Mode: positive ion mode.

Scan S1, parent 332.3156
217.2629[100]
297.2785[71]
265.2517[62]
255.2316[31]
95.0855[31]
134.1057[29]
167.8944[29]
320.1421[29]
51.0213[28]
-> Best ion formula, uncertain: C19H42NO3+. Another ion of the same compound would help confirm this. It comes off at 1496 s.

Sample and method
Source given for the study: environmental samples
Preparation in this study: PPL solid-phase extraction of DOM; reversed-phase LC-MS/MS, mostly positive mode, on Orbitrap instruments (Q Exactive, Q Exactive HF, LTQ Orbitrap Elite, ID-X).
This injection: material: algae extract 15% in marine DOM; method: laboratory 24; extract: PPL solid-phase extraction
Dataset: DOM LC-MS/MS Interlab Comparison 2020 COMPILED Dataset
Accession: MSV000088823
